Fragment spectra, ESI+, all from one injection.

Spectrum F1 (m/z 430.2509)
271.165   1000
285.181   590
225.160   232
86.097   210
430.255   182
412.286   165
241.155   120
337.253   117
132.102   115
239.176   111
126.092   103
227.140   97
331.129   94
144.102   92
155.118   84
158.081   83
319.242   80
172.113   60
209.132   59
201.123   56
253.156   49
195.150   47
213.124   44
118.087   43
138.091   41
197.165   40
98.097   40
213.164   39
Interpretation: Fragments with one fitting formula: 172.113 C12H14N+, 132.102 C6H14NO2+, 126.092 C7H12NO+, 86.097 C5H12N+. Commonly read as 86.097 (leucine or isoleucine immonium), though other structures fit. No formula scored well. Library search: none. Retention time: 337 s.

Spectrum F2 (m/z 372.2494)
285.181   1000 [C14H25N2O4+]
239.176   137 [C13H23N2O2+]
372.249   101 [precursor]
241.155   79 [C12H21N2O3+]
144.102   51 [C7H14NO2+]
140.107   50 [C8H14NO+]
155.118   48 [C8H15N2O+]
169.134   43 [C9H17N2O+]
273.123   37
183.149   36
86.097   36
211.181   35
158.118   33
328.223   31
126.092   28
227.175   28
201.123   25
112.112   25
195.149   25
98.097   23
313.176   22
158.081   21
267.171   19
84.045   16
118.087   15
354.247   15
211.146   15
255.171   15
Interpretation: Tentative composition C18H34N3O5+. The call may need more than this one scan. Retention time: 337 s.

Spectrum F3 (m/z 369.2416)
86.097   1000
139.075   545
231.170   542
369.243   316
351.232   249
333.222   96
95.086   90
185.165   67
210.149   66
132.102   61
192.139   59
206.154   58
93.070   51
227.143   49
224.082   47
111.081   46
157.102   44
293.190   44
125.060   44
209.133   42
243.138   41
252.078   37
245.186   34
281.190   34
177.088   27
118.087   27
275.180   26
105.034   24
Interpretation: Precursor loses H2O to 351.232. Fragments with one fitting formula: 132.102 C6H14NO2+, 95.086 C7H11+, 93.070 C7H9+, 86.097 C5H12N+. Commonly read as 86.097 (leucine or isoleucine immonium), though other structures fit. No formula scored well. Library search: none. Retention time: 337 s.

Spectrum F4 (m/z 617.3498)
177.088   1000 [C7H9N6+]
207.099   939 [C8H11N6O+]
283.151   623
163.073   533 [C6H7N6+]
239.125   436
195.099   245 [C7H11N6O+]
253.141   216
165.089   157 [C6H9N6+]
301.162   105
269.136   96
237.109   87
211.145   83 [C11H19N2O2+]
271.151   81
223.130   75
209.114   61
315.178   58
213.160   44 [C11H21N2O2+]
313.162   43
225.109   40
193.083   24
86.097   20
255.121   18
289.161   15
181.133   14
440.253   14
193.120   13
120.081   13
285.166   13
Interpretation: Tentative composition C23H45N12O8+. Retention time: 337 s.
Candidates for C23H44N12O8 [M+H]+, with the chance of each: COCN(COC)c1nc(NCNc2nc(N(COC)COC)nc(N(COC)COC)n2)nc(N(COC)COC)n1: 21%; not listed: 79%

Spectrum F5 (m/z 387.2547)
194.118   1000
125.060   655 [C7H9O2+]
369.243   471 [C24H33O3+]
290.212   377
351.232   364 [C24H31O2+]
79.055   166 [C6H7+]
333.221   121 [C24H29O+]
81.071   111 [C6H9+]
97.065   100 [C6H9O+]
244.206   94
341.186   90
387.256   65 [precursor]
300.200   61
227.143   47 [C16H19O+]
120.081   46
209.132   45 [C16H17+]
243.138   44 [C16H19O2+]
157.101   43 [C12H13+]
293.190   38
275.180   36
281.190   34
86.097   33
105.070   30
323.235   29
315.211   27
197.132   27
228.102   26
222.112   24
Interpretation: Tentative composition C24H35O4+. Class: Steroids and steroid derivatives. Retention time: 338 s.

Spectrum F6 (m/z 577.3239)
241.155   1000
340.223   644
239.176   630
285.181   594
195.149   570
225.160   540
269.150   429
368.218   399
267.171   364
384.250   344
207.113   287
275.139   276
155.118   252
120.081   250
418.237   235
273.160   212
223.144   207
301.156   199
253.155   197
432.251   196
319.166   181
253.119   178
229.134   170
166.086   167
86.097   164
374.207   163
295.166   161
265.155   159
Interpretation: Fragments with one fitting formula: 120.081 C8H10N+, 86.097 C5H12N+. Commonly read as 120.081 (phenylalanine immonium), 86.097 (leucine or isoleucine immonium), though other structures fit. No formula scored well. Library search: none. Retention time: 338 s.

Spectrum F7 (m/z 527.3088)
241.155   1000 [C12H21N2O3+]
340.223   700 [C17H30N3O4+]
269.150   502 [C13H21N2O4+]
368.220   475
195.149   463 [C11H19N2O+]
225.160   378 [C12H21N2O2+]
384.249   373 [C19H34N3O5+]
116.071   368 [C5H10NO2+]
285.181   331 [C14H25N2O4+]
267.170   281 [C14H23N2O3+]
155.118   177 [C8H15N2O+]
295.166   163 [C15H23N2O4+]
239.176   162 [C13H23N2O2+]
412.244   160 [C20H34N3O6+]
223.144   130 [C12H19N2O2+]
255.112   129 [C15H15N2O2+]
253.154   125 [C13H21N2O3+]
209.129   120 [C11H17N2O2+]
215.139   118 [C10H19N2O3+]
394.234   117 [C20H32N3O5+]
126.092   114 [C7H12NO+]
86.097   103 [C5H12N+]
221.165   98 [C13H21N2O+]
366.239   96 [C19H32N3O4+]
181.134   95 [C10H17N2O+]
249.160   93 [C14H21N2O2+]
271.165   91 [C13H23N2O4+]
227.118   85 [C14H15N2O+]
Interpretation: Tentative composition C25H43N4O8+. Retention time: 340 s.

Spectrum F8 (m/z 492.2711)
333.181   1000 [C18H25N2O4+]
287.175   180 [C17H23N2O2+]
289.155   158 [C16H21N2O3+]
174.091   153 [C11H12NO+]
243.149   128 [C15H19N2O+]
86.097   106 [C5H12N+]
158.118   91 [C8H16NO2+]
492.270   89 [precursor]
169.134   87 [C9H17N2O+]
259.181   74 [C16H23N2O+]
91.055   59 [C7H7+]
315.171   55 [C18H23N2O3+]
132.102   48 [C6H14NO2+]
299.196   46 [C15H27N2O4+]
215.139   43 [C10H19N2O3+]
112.112   41 [C7H14N+]
202.086   35
448.245   31
271.144   31
130.065   30
317.150   30
361.175   29
158.097   28
172.097   24
269.165   24
152.107   23
141.139   23
120.081   21
Interpretation: Tentative composition C25H38N3O7+. Retention time: 341 s.

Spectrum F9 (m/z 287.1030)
241.097   1000 [C14H13N2O2+]
170.060   914 [C11H8NO+]
120.081   831 [C8H10N+]
140.034   124 [C6H6NO3+]
287.103   92 [precursor]
246.132   78
223.087   59 [C14H11N2O+]
112.040   52 [C5H6NO2+]
241.132   49
142.065   32
166.086   26
115.054   20
103.055   18
121.084   15
245.128   13
86.097   12
Interpretation: [M+H]+ of C15H14N2O4; best candidate, uncertain: O=C(NC(Cc1ccccc1)C(=O)O)c1ncccc1O. Class: Carboxylic acids and derivatives. Retention time: 343 s.
Candidates for C15H14N2O4 [M+H]+, with the chance of each: O=C(NC(Cc1ccccc1)C(=O)O)c1ncccc1O: 53%; O=C(NC(Cc1ccccc1)C(=O)O)c1ccc[nH]c1=O: 3%; not listed: 44%

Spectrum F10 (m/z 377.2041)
377.204   1000 [precursor]
333.215   910 [C17H30N2NaO3+]
220.131   593 [C11H19NNaO2+]
264.121   121 [C12H19NNaO4+]
234.146   79 [C12H21NNaO2+]
218.117   62 [C13H16NO2+]
177.089   59 [C9H14NaO2+]
207.099   52
345.179   37 [C17H26N2NaO4+]
86.099   28
163.074   24
341.247   24
278.137   19
246.112   19
172.114   18
331.124   18
313.109   17
283.152   16
154.085   15
120.082   14
152.145   13
91.056   13
105.035   13
269.138   12
159.118   12
330.123   10
331.203   10
84.083   9
Interpretation: Tentative composition C18H30N2NaO5+. Retention time: 343 s.

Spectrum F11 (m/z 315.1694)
315.170   1000 [precursor]
271.181   938 [C17H23N2O+]
167.118   603 [C9H15N2O+]
125.071   238 [C6H9N2O+]
269.164   163 [C17H21N2O+]
229.134   124 [C14H17N2O+]
225.123   92 [C11H17N2O3+]
105.070   84 [C8H9+]
274.141   68
189.016   67
166.110   62
192.138   62 [C12H18NO+]
238.144   57 [C13H20NO3+]
297.160   39 [C18H21N2O2+]
228.126   38
227.119   36
267.171   34
103.054   34
151.087   32
86.097   29
111.056   29
131.049   27
127.112   27
268.178   23
230.152   21
124.063   21
137.071   19
179.118   17
Interpretation: Ion C18H23N2O3+, likely [M+H]+ of C18H22N2O3; structure open. Retention time: 345 s.

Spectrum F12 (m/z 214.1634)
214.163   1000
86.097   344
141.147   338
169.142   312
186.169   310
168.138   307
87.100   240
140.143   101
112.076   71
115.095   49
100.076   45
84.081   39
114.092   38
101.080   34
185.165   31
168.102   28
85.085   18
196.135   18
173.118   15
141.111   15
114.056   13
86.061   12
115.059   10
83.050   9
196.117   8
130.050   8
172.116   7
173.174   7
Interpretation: Precursor loses CO to 186.169, CH3NO to 169.142. Fragments with one fitting formula: 140.143 C9H18N+, 86.097 C5H12N+, 84.081 C5H10N+. Commonly read as 86.097 (leucine or isoleucine immonium), though other structures fit. No formula scored well. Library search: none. Retention time: 346 s.

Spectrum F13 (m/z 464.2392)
271.165   1000 [C13H23N2O4+]
319.165   721 [C17H23N2O4+]
225.160   179 [C12H21N2O2+]
144.102   155 [C7H14NO2+]
155.118   133 [C8H15N2O+]
275.139   129 [C15H19N2O3+]
174.091   119 [C11H12NO+]
229.134   116 [C14H17N2O+]
273.160   116 [C16H21N2O2+]
464.238   110 [precursor]
126.092   80 [C7H12NO+]
201.123   79 [C9H17N2O3+]
98.097   70 [C6H12N+]
227.139   61 [C11H19N2O3+]
118.086   57 [C5H12NO2+]
158.081   47 [C7H12NO3+]
91.055   47 [C7H7+]
197.165   42 [C11H21N2O+]
138.091   40
299.160   38
245.165   36
253.155   34
420.213   33
301.155   31
112.112   29
257.129   28
181.134   27
110.097   26
Interpretation: Ion C23H34N3O7+, likely [M+H]+ of C23H33N3O7; structure open. Retention time: 346 s.

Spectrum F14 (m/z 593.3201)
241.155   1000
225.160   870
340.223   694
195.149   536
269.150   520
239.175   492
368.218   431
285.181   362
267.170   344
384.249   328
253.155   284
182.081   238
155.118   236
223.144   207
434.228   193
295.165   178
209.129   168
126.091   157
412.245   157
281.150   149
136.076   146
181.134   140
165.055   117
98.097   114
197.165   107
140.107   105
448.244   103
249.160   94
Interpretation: Fragments with one fitting formula: 98.097 C6H12N+. No formula scored well. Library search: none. Retention time: 347 s.

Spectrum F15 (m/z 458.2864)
299.197   1000 [C15H27N2O4+]
253.191   170 [C14H25N2O2+]
255.170   132 [C13H23N2O3+]
86.097   97 [C5H12N+]
458.287   85 [precursor]
140.107   81 [C8H14NO+]
158.118   79 [C8H16NO2+]
169.134   78 [C9H17N2O+]
209.165   62 [C12H21N2O+]
215.139   44 [C10H19N2O3+]
132.102   39
172.097   38
225.196   37
112.112   34
327.191   34
281.187   33
414.260   32
124.076   25
124.112   24
152.107   23
214.050   23
313.213   22
141.139   21
327.135   19
265.155   19
283.165   17
84.045   17
182.118   17
Interpretation: Ion C22H40N3O7+, likely [M+H]+ of C22H39N3O7; structure open. Class: Carboxylic acids and derivatives. Retention time: 348 s.

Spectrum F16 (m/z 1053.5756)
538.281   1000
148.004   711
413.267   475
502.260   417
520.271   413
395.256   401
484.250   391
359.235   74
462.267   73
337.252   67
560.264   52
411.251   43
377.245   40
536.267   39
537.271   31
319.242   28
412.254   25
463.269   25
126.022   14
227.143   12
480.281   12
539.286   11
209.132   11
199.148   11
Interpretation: Composition C52H90N2NaO14S2+; not identified further. Retention time: 349 s.

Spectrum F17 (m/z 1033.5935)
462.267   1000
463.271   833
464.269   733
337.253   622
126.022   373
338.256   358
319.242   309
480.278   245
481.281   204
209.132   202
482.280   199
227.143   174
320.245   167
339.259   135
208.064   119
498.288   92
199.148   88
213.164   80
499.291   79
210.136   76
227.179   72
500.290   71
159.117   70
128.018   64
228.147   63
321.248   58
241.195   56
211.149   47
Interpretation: Composition C52H91N2O14S2+; not identified further. The selected precursor is its M+2 isotope peak. Retention time: 350 s.

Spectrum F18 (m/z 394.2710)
235.181   1000 [C14H23N2O+]
249.196   217 [C15H25N2O+]
150.091   137 [C9H12NO+]
167.118   120 [C9H15N2O+]
164.107   47 [C10H14NO+]
179.118   34
394.273   31 [precursor]
178.123   28
263.175   17
Interpretation: Tentative composition C21H36N3O4+. Retention time: 350 s.
Candidates for C21H35N3O4 [M+H]+, with the chance of each: CC(C)CCCCc1nc(CCCC(=O)NC(CC(C)C)C(=O)O)cc(=O)[nH]1 (in silico): 12%; not listed: 88%

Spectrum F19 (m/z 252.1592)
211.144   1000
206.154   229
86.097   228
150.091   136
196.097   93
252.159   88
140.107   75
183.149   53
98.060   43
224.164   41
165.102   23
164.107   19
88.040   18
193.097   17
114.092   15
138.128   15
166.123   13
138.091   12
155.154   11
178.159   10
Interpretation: Tentative composition C14H22NO3+. Another ion of the same compound would help confirm this. Some main peaks are unassigned, so the spectrum may be mixed. Retention time: 351 s.

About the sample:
Source: Alteromonas
Instrument: Q Exactive
Medium: iron-supplemented medium
Genotype: wild type
Extract: PPL SPE, not acidified
Title: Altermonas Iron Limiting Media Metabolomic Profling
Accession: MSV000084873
